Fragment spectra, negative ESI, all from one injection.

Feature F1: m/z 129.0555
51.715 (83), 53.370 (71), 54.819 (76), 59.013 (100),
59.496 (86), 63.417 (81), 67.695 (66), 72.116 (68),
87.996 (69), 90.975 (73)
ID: The ion is C6H9O3-. A better scan would help confirm this. Much of the strong signal is not assigned to this ion. Observed at 695 s. Energy setting: 35.

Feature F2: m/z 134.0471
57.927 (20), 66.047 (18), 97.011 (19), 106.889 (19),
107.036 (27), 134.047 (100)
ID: The ion is C5H4N5-. A better scan would help confirm this. Observed at 695 s. Energy setting: 35.

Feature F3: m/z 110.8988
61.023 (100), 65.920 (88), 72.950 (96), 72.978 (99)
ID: Reads as inorganic or metal-containing ion. (p = 0.65) The spectrum may be mixed. Observed at 696 s. Energy setting: 35.

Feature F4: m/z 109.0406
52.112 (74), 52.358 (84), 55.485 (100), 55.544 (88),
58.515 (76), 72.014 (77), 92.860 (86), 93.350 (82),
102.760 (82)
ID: Tentative composition C5H5N2O-. A better scan would help confirm this. Much of the strong signal is not assigned to this ion. The spectrum may be mixed. Observed at 696 s. Energy setting: 35.

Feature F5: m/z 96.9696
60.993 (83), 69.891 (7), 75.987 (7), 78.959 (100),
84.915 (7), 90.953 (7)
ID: Reads as inorganic or metal-containing ion. (p = 0.65). Observed at 696 s. Energy setting: 35.

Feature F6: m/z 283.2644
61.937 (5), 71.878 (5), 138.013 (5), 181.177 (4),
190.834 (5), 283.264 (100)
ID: Tentative composition C18H35O2-. A better scan would help confirm this. Observed at 697 s. Energy setting: 35.

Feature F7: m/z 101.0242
59.013 (100) = C2H3O2- (C2H2O lost), 68.997 (29), 69.918 (32), 90.036 (29)
ID: The ion is C4H5O3-. A better scan would help confirm this. (p = 0.98). Observed at 697 s. Energy setting: 35.

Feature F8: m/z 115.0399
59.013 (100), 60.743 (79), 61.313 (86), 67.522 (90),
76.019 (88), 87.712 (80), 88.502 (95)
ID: The ion is C5H7O3-. A better scan would help confirm this. Much of the strong signal is not assigned to this ion. Observed at 699 s. Energy setting: 35.

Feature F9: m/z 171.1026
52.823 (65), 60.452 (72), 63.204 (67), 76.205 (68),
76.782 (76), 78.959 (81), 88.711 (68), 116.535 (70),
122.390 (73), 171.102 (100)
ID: The ion is C9H15O3-. A better scan would help confirm this. Much of the strong signal is not assigned to this ion. Observed at 699 s. Energy setting: 35.

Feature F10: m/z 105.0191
59.014 (100) = C2H3O2- (CH2O2 lost)
ID: The ion is C3H5O4-. A better scan would help confirm this. (p = 0.98). Observed at 699 s. Energy setting: 35.

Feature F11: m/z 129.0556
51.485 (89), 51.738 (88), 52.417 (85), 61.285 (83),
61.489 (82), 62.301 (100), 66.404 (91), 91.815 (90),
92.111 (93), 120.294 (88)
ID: The ion is C6H9O3-. A better scan would help confirm this. Much of the strong signal is not assigned to this ion. Observed at 700 s. Energy setting: 35.

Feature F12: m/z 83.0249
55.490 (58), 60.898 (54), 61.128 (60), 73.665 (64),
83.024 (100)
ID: Tentative composition C3H3N2O-. A better scan would help confirm this. Much of the strong signal is not assigned to this ion. Observed at 700 s. Energy setting: 35.

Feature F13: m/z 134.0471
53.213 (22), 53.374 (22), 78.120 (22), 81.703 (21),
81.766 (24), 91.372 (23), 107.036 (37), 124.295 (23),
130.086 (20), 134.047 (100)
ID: The ion is C5H4N5-. A better scan would help confirm this. Much of the strong signal is not assigned to this ion. Observed at 701 s. Energy setting: 35.

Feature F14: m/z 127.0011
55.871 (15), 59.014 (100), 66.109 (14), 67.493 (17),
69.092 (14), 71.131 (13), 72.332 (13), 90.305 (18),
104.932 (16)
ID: Tentative composition C3H4NaO4-. Another ion of the same compound would help confirm this. Much of the strong signal is not assigned to this ion. Observed at 701 s. Energy setting: 35.

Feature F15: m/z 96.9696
51.230 (7), 60.125 (7), 60.993 (79) = CHO3- (HCl lost), 76.404 (7),
78.959 (100) = CClO2- (H2O lost), 82.275 (8), 89.517 (7)
ID: Likely formula CH3ClO3 ([M-H]-, ion CH2ClO3-). A better scan would help confirm this. (p = 0.77). Observed at 702 s. Energy setting: 35.
Chance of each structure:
chloromethanetriol, OC(O)(O)Cl as [M-H]-: 0.24
Carbonic acid, O=C(O)O as [M+Cl]-: 0.06
something else: 0.70

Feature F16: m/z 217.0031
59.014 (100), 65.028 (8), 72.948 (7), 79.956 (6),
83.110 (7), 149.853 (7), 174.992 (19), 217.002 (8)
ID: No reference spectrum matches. Ranked ion formulas (unconfirmed): C4H11O6P2- (score 0.18, explains 52%). Precursor loses C2H2O to 174.992. Observed at 702 s. Energy setting: 35.

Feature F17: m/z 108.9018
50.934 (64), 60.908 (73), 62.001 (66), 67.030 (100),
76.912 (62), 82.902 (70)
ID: Reads as inorganic or metal-containing ion. (p = 0.65). Observed at 702 s. Energy setting: 35.

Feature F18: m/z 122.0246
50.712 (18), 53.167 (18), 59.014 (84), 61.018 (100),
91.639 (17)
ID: Tentative composition C6H4NO2-. A better scan would help confirm this. Observed at 702 s. Energy setting: 35.

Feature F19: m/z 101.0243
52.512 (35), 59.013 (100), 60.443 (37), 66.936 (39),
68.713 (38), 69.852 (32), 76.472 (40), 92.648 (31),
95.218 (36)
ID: The ion is C4H5O3-. A better scan would help confirm this. Much of the strong signal is not assigned to this ion. Observed at 703 s. Energy setting: 35.

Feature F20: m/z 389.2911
59.013 (100) = C2H3O2-, 108.902 (10), 120.978 (11) = C2HO6-, 236.168 (10),
246.762 (10), 262.933 (11), 275.082 (9), 293.285 (10) = C20H37O- (CH4O5 lost),
347.986 (10), 363.839 (10)
ID: Tentative composition C21H41O6-. (p = 0.83). Observed at 703 s. Energy setting: 35.

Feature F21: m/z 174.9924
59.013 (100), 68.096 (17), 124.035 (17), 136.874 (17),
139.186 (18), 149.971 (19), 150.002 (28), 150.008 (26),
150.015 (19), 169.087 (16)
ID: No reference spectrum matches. No confident formula. Observed at 703 s. Energy setting: 35.

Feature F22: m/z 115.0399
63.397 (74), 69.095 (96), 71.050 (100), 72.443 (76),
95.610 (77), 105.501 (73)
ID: The ion is C5H7O3-. A better scan would help confirm this. Much of the strong signal is not assigned to this ion. The spectrum may be mixed. Observed at 704 s. Energy setting: 35.

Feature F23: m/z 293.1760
82.992 (20), 87.958 (21), 96.969 (32), 104.923 (20),
162.999 (22), 190.857 (22), 220.147 (64) = C14H20O2-•, 221.154 (100) = C14H21O2- (C3H4O2 lost),
236.105 (71) = C13H16O4-•, 262.172 (19)
ID: The ion is C17H25O4-. A better scan would help confirm this. (p = 0.92). Observed at 704 s. Energy setting: 35.

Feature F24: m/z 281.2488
58.889 (22), 59.013 (61) = C2H3O2-, 234.220 (25), 281.248 (100) = precursor
ID: Tentative composition C18H33O2-. (p = 0.64). Observed at 705 s. Energy setting: 35.

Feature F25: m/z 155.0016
59.014 (100) = C2H3O2- (CH4O3S lost), 76.970 (3)
ID: Tentative composition C3H7O5S-. This spectrum alone may not be enough to confirm it. (p = 0.78). Observed at 705 s. Energy setting: 35.
Chance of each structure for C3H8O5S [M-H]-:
LLQ, O=S(=O)(O)CC(O)CO: 0.45
2,2-dihydroxypropane-1-sulfonic acid, CC(O)(O)CS(=O)(=O)O: 0.03
something else: 0.52

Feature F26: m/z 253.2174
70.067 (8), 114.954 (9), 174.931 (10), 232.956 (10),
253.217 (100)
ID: Tentative composition C16H29O2-. Observed at 706 s. Energy setting: 35.

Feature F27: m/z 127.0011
55.956 (14), 59.014 (100) = C2H3O2- (CHNaO2 lost), 75.023 (16)
ID: Likely formula C3H6O4 ([M+Na-2H]-, ion C3H4NaO4-). Another ion of the same compound would help confirm this. (p = 0.73). Observed at 706 s. Energy setting: 35.

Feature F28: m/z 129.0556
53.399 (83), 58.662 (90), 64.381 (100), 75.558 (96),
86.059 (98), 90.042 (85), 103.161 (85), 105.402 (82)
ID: Tentative composition C6H9O3-. A better scan would help confirm this. Much of the strong signal is not assigned to this ion. Observed at 706 s. Energy setting: 35.

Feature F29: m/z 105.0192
59.014 (100) = C2H3O2- (CH2O2 lost)
ID: The ion is C3H5O4-. A better scan would help confirm this. (p = 0.98). Observed at 707 s. Energy setting: 35.

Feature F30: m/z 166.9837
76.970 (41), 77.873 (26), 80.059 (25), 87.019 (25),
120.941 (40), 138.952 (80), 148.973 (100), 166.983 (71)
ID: Reads as inorganic or metal-containing ion. (p = 0.80). Observed at 707 s. Energy setting: 35.

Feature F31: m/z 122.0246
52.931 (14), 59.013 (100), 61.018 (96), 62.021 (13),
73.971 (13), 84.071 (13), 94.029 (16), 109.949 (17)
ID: Tentative composition C6H4NO2-. Observed at 708 s. Energy setting: 35.

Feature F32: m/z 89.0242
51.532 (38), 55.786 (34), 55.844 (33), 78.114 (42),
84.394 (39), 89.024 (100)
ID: Tentative composition C3H5O3-. May be an in-source fragment. Much of the strong signal is not assigned to this ion. Observed at 709 s. Energy setting: 35.

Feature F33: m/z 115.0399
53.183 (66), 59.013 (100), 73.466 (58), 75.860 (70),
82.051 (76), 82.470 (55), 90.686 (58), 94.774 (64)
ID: The ion is C5H7O3-. A better scan would help confirm this. Much of the strong signal is not assigned to this ion. The spectrum may be mixed. Observed at 709 s. Energy setting: 35.

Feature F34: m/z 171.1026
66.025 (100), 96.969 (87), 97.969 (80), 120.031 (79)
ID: Tentative composition C9H15O3-. Much of the strong signal is not assigned to this ion. Observed at 709 s. Energy setting: 35.

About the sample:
Organism or sample type: Vibrio cholerae
Instrument: Thermo Fusion Orbitrap
Material: bacterial cells
Strain: N16961 background
Method: hilic neg
Data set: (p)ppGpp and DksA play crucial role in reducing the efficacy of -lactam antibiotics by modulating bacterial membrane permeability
